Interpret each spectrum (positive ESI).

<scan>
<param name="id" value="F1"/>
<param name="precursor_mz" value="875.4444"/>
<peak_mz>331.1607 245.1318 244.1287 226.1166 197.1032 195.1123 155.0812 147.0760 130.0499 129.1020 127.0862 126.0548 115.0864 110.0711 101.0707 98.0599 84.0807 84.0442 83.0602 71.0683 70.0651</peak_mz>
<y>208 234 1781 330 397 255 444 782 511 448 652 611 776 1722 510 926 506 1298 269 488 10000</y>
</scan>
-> By mass alone: 147.0760 C5H11N2O3+, 130.0499 C5H8NO3+, 127.0862 C6H11N2O+, 126.0548 C6H8NO2+, 115.0864 C5H11N2O+, 110.0711 C5H8N3+, 101.0707 C4H9N2O+, 98.0599 C5H8NO+, 84.0807 C5H10N+, 84.0442 C4H6NO+, 70.0651 C4H8N+. Commonly read as 110.0711 (histidine immonium), 70.0651 (proline immonium), though other structures fit. No formula scored well. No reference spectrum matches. Eluted at 189 s.

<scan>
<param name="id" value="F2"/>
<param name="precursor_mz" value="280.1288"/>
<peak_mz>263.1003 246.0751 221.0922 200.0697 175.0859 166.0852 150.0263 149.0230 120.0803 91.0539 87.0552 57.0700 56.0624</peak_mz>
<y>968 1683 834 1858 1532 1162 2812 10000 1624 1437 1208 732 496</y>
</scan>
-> [M+H]+ of C13H17N3O4; probably asparaginyl-phenylalanine, NC(=O)CC(N)C(=O)NC(Cc1ccccc1)C(=O)O or a near isomer. Likely class: Carboxylic acids and derivatives. (p = 0.82). Eluted at 175 s.
Peak assignments: 221.0922: C11H13N2O3+ (loss of C2H5NO); 200.0697: C12H10NO2+ (loss of CH8N2O2); 175.0859: C10H11N2O+; 166.0852: C9H12NO2+; 149.0230: C8H5O3+; 120.0803: C8H10N+; 91.0539: C7H7+; 87.0552: C3H7N2O+; 57.0700: C4H9+
Structure candidates for C13H17N3O4 [M+H]+, most likely first: asparaginyl-phenylalanine, NC(=O)CC(N)C(=O)NC(Cc1ccccc1)C(=O)O (0.82); other (0.18)

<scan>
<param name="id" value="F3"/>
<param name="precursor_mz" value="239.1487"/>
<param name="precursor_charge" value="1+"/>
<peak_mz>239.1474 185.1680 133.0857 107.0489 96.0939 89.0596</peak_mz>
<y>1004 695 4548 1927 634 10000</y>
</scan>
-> Tentatively pentaethylene glycol, OCCOCCOCCOCCOCCO (C10H22O6, [M+H]+). Likely class: Organooxygen compounds. (p = 0.65). Eluted at 200 s.
Peak assignments: 239.1474: C10H23O6+ (precursor); 133.0857: C6H13O3+; 107.0489: C7H7O+; 89.0596: C4H9O2+
Structure candidates for C10H22O6 [M+H]+, most likely first: pentaethylene glycol, OCCOCCOCCOCCOCCO (0.65); other (0.35)

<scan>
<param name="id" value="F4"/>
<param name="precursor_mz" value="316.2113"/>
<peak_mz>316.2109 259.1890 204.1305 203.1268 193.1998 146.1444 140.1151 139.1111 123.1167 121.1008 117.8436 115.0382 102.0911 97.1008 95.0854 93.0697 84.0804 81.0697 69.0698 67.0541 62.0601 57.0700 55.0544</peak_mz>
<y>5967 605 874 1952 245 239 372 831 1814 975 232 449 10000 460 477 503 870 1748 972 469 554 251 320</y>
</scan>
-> Ion C16H30NO5+, likely [M+H]+ of C16H29NO5; structure open. (p = 0.85). Eluted at 215 s.
Peak assignments: 316.2109: C16H30NO5+ (precursor); 259.1890: C14H27O4+ (loss of C2H3NO); 203.1268: C10H19O4+; 139.1111: C9H15O+; 123.1167: C9H15+; 121.1008: C9H13+; 115.0382: C5H7O3+; 102.0911: C5H12NO+; 97.1008: C7H13+; 95.0854: C7H11+; 93.0697: C7H9+; 84.0804: C5H10N+; 81.0697: C6H9+; 69.0698: C5H9+; 67.0541: C5H7+; 62.0601: C2H8NO+

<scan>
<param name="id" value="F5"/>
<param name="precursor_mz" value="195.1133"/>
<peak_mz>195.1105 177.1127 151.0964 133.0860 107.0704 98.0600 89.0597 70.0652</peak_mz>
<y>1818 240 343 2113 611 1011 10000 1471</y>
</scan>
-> Tentative composition C10H15N2O2+. (p = 0.88). Eluted at 182 s.
Peak assignments: 195.1105: C10H15N2O2+ (precursor); 98.0600: C5H8NO+ (loss of C5H7NO); 70.0652: C4H8N+
Structure candidates for C10H14N2O2 [M+H]+, most likely first: O=C1C2CCCN2C(=O)C2CCCN12 (0.17); other (0.83)

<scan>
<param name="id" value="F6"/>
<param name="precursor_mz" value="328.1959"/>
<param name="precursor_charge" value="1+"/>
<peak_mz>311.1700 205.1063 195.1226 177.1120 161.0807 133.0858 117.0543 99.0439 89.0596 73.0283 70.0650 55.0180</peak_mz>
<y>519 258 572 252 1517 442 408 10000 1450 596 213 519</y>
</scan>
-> Tentatively O=C(O)CCOCCOCCOCCOCCOCCO (C13H26O8, [M+NH4]+). Likely class: Carboxylic acids and derivatives. (p = 0.58). Eluted at 220 s.
Peak assignments: 311.1700: C13H27O8+ (loss of NH3); 195.1226: C8H19O5+; 161.0807: C7H13O4+; 133.0858: C6H13O3+; 117.0543: C5H9O3+; 99.0439: C5H7O2+; 89.0596: C4H9O2+; 73.0283: C3H5O2+; 55.0180: C3H3O+
Structure candidates for C13H26O8 [M+NH4]+, most likely first: O=C(O)CCOCCOCCOCCOCCOCCO (0.58); other (0.42)

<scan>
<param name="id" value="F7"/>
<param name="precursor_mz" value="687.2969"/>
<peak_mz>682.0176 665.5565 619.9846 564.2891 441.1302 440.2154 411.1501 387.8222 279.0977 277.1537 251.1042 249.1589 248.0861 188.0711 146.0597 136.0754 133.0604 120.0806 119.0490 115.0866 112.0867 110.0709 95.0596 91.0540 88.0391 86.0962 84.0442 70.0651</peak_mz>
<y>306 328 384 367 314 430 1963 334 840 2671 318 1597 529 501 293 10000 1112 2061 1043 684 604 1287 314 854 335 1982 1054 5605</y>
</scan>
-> Ion C32H43N6O11+, likely [M+H]+ of C32H42N6O11; structure open. This scan alone may not settle the call. (p = 0.87). Eluted at 213 s.
Peak assignments: 411.1501: C17H23N4O8+; 277.1537: C15H21N2O3+; 249.1589: C14H21N2O2+; 188.0711: C11H10NO2+; 136.0754: C8H10NO+; 133.0604: C4H9N2O3+; 120.0806: C8H10N+; 119.0490: C8H7O+; 115.0866: C5H11N2O+; 112.0867: C5H10N3+; 110.0709: C5H8N3+; 91.0540: C7H7+; 86.0962: C5H12N+; 84.0442: C4H6NO+; 70.0651: C4H8N+
Structure candidates for C32H42N6O11 [M+H]+, most likely first: CC(C)CC(NC(=O)C(N)Cc1ccc(O)cc1)C(=O)NC(Cc1ccc(O)cc1)C(=O)NC(CC(=O)O)C(=O)NC(CC(N)=O)C(=O)O (0.30); CCC(C)C(NC(=O)C(N)Cc1ccc(O)cc1)C(=O)NC(Cc1ccc(O)cc1)C(=O)NC(CC(=O)O)C(=O)NC(CC(N)=O)C(=O)O (in silico) (0.04); other (0.66)

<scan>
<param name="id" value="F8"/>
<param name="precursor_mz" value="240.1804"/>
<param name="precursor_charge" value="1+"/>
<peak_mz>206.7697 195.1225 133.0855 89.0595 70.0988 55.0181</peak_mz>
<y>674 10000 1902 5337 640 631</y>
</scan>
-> [M+NH4]+ of C10H22O5, probably 3,6,9,12-Tetraoxatetradecan-1-ol, CCOCCOCCOCCOCCO. Likely class: Organooxygen compounds. (p = 0.71). Eluted at 189 s.
Peak assignments: 195.1225: C8H19O5+ (loss of C2H7N); 89.0595: C4H9O2+; 55.0181: C3H3O+
Structure candidates for C10H22O5 [M+NH4]+, most likely first: 3,6,9,12-Tetraoxatetradecan-1-ol, CCOCCOCCOCCOCCO (0.71); other (0.29)

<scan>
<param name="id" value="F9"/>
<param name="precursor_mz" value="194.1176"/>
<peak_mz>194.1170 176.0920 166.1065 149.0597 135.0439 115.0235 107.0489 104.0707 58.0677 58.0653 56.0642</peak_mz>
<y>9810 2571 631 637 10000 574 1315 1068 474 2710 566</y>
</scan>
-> Tentatively (4-carboxyphenyl)methyl-trimethylazanium, C[N+](C)(C)Cc1ccc(C(=O)O)cc1 (C11H16NO2, [M]+). (p = 0.55). Eluted at 183 s.
Peak assignments: 194.1170: C11H16NO2+ (precursor); 149.0597: C9H9O2+ (loss of C2H7N); 135.0439: C8H7O2+ (loss of C3H9N); 107.0489: C7H7O+ (loss of C4H9NO); 104.0707: C4H10NO2+ (loss of C7H6); 58.0653: C3H8N+
Structure candidates for C11H16NO2 [M]+, most likely first: (4-carboxyphenyl)methyl-trimethylazanium, C[N+](C)(C)Cc1ccc(C(=O)O)cc1 (0.55); (3-carboxyphenyl)methyl-trimethylazanium, C[N+](C)(C)Cc1cccc(C(=O)O)c1 (0.06); other (0.39)

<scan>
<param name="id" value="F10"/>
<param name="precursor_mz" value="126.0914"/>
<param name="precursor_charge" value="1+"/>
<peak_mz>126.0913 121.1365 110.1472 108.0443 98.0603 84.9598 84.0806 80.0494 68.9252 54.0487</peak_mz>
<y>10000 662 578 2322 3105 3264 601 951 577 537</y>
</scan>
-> Ion formula C7H12NO+; adduct and structure open. This scan alone may not settle the call. Eluted at 178 s.

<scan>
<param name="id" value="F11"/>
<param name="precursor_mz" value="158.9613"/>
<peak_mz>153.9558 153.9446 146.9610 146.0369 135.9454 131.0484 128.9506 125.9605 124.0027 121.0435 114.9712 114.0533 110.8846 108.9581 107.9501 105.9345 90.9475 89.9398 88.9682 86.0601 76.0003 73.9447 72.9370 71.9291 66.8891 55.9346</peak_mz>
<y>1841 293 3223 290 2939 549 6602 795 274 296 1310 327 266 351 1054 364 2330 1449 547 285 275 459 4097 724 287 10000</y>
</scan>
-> Reads as inorganic or metal-containing ion. (p = 0.80). Eluted at 227 s.

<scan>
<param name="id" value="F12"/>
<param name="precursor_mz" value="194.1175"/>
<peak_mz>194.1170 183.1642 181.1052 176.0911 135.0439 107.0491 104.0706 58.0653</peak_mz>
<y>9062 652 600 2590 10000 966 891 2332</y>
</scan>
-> Tentatively (4-carboxyphenyl)methyl-trimethylazanium, C[N+](C)(C)Cc1ccc(C(=O)O)cc1 (C11H16NO2, [M]+). (p = 0.55). Eluted at 236 s.
Peak assignments: 194.1170: C11H16NO2+ (precursor); 135.0439: C8H7O2+ (loss of C3H9N); 107.0491: C7H7O+ (loss of C4H9NO); 104.0706: C4H10NO2+ (loss of C7H6); 58.0653: C3H8N+
Structure candidates for C11H16NO2 [M]+, most likely first: (4-carboxyphenyl)methyl-trimethylazanium, C[N+](C)(C)Cc1ccc(C(=O)O)cc1 (0.55); (3-carboxyphenyl)methyl-trimethylazanium, C[N+](C)(C)Cc1cccc(C(=O)O)c1 (0.06); other (0.39)

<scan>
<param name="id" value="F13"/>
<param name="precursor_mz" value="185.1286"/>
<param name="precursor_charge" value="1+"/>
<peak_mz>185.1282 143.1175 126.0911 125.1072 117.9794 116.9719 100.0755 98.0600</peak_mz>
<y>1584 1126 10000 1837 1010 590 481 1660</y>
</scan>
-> [M+H]+ of C9H16N2O2, probably N-[3-(2-oxopyrrolidin-1-yl)propyl]acetamide, CC(=O)NCCCN1CCCC1=O. Likely class: Pyrrolidines. (p = 0.76). Eluted at 174 s.
Peak assignments: 185.1282: C9H17N2O2+ (precursor); 143.1175: C7H15N2O+ (loss of C2H2O); 126.0911: C7H12NO+ (*CCCN1CCCC1=O); 125.1072: C7H13N2+ (loss of C2H4O2); 100.0755: C5H10NO+ (loss of C4H7NO); 98.0600: C5H8NO+ (loss of C4H9NO)
Structure candidates for C9H16N2O2 [M+H]+, most likely first: N-[3-(2-oxopyrrolidin-1-yl)propyl]acetamide, CC(=O)NCCCN1CCCC1=O (0.76); other (0.24)

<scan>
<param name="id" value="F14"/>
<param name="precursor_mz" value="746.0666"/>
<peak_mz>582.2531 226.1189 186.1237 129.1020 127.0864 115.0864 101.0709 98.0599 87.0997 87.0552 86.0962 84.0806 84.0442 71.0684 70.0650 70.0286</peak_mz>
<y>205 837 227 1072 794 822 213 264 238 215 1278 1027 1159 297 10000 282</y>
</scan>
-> By mass alone: 129.1020 C6H13N2O+, 127.0864 C6H11N2O+, 115.0864 C5H11N2O+, 86.0962 C5H12N+, 84.0806 C5H10N+, 84.0442 C4H6NO+, 70.0650 C4H8N+. Commonly read as 70.0650 (proline immonium), though other structures fit. No formula scored well. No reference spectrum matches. Eluted at 218 s.

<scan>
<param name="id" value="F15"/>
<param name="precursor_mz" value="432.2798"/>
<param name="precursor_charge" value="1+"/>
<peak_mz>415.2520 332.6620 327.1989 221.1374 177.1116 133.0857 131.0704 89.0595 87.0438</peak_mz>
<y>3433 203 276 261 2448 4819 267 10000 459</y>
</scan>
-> [M+NH4]+ of C18H38O10, probably Nonaethylene glycol, OCCOCCOCCOCCOCCOCCOCCOCCOCCO. Likely class: Organooxygen compounds. (p = 0.88). Eluted at 235 s.
Peak assignments: 415.2520: C18H39O10+ (loss of NH3); 177.1116: C8H17O4+ (*CCOCCOCCOCCO); 133.0857: C6H13O3+ (*CCOCCOCCO); 89.0595: C4H9O2+ (*CCOCCO); 87.0438: C4H7O2+
Structure candidates for C18H38O10 [M+NH4]+, most likely first: Nonaethylene glycol, OCCOCCOCCOCCOCCOCCOCCOCCOCCO (0.88); other (0.12)

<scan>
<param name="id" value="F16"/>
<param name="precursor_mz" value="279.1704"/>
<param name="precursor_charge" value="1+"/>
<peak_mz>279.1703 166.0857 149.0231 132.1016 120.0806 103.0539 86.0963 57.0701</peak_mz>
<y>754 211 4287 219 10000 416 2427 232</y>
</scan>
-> Tentatively H-Ile-Phe, CCC(C)C(N)C(=O)NC(Cc1ccccc1)C(=O)O or a related isomer (C15H22N2O3, [M+H]+). Likely class: Carboxylic acids and derivatives. (p = 0.64). Eluted at 240 s.
Peak assignments: 279.1703: C15H23N2O3+ (precursor); 149.0231: C8H5O3+; 120.0806: C8H10N+; 103.0539: C8H7+; 86.0963: C5H12N+
Structure candidates for C15H22N2O3 [M+H]+, most likely first: H-Leu-Phe-OH, CC(C)CC(N)C(=O)NC(Cc1ccccc1)C(=O)O (0.12); H-Phe-Leu-OH, CC(C)CC(NC(=O)C(N)Cc1ccccc1)C(=O)O (0.06); H-Ile-Phe, CCC(C)C(N)C(=O)NC(Cc1ccccc1)C(=O)O (0.05); Phenylalanylisoleucine, CCC(C)C(NC(=O)C(N)Cc1ccccc1)C(=O)O (0.03); other (0.74)

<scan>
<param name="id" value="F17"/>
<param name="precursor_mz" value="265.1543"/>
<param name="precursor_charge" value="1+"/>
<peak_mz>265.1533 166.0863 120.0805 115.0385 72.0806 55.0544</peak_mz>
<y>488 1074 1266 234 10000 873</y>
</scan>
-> [M+H]+ of C14H20N2O3; probably Valylphenylalanine, CC(C)C(N)C(=O)NC(Cc1ccccc1)C(=O)O or a near isomer. Likely class: Carboxylic acids and derivatives. (p = 0.77). Eluted at 214 s.
Peak assignments: 265.1533: C14H21N2O3+ (precursor); 166.0863: C9H12NO2+ (loss of C5H9NO); 120.0805: C8H10N+; 72.0806: C4H10N+; 55.0544: C4H7+
Structure candidates for C14H20N2O3 [M+H]+, most likely first: Valylphenylalanine, CC(C)C(N)C(=O)NC(Cc1ccccc1)C(=O)O (0.77); other (0.23)

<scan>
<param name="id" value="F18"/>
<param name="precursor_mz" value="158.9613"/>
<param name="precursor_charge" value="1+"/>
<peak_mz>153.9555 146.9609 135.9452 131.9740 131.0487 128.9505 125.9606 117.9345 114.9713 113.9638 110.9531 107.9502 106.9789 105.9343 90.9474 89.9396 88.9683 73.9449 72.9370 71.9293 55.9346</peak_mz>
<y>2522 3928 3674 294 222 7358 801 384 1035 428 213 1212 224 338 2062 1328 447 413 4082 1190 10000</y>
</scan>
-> Reads as inorganic or metal-containing ion. (p = 0.80). Eluted at 185 s.

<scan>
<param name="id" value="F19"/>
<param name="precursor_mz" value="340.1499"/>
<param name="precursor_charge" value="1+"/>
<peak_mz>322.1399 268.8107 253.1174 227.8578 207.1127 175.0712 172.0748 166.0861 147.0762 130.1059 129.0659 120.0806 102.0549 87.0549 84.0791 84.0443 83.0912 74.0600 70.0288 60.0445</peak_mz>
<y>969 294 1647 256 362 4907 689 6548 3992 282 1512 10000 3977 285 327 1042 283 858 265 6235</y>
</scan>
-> Tentatively Ser-Ser-Phe, NC(CO)C(=O)NC(CO)C(=O)NC(Cc1ccccc1)C(=O)O or a related isomer (C15H21N3O6, [M+H]+). Likely class: Polypeptides. (p = 0.62). Eluted at 184 s.
Peak assignments: 322.1399: C15H20N3O5+ (loss of H2O); 253.1174: C12H17N2O4+ (loss of C3H5NO2); 175.0712: C6H11N2O4+; 172.0748: C11H10NO+; 166.0861: C9H12NO2+; 147.0762: C5H11N2O3+; 129.0659: C5H9N2O2+; 120.0806: C8H10N+; 102.0549: C4H8NO2+; 84.0443: C4H6NO+; 74.0600: C3H8NO+; 60.0445: C2H6NO+
Structure candidates for C15H21N3O6 [M+H]+, most likely first: Ser-Ser-Phe, NC(CO)C(=O)NC(CO)C(=O)NC(Cc1ccccc1)C(=O)O (0.62); other (0.38)

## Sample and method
Source: Homo sapiens
Acquired on: Q Exactive
Sample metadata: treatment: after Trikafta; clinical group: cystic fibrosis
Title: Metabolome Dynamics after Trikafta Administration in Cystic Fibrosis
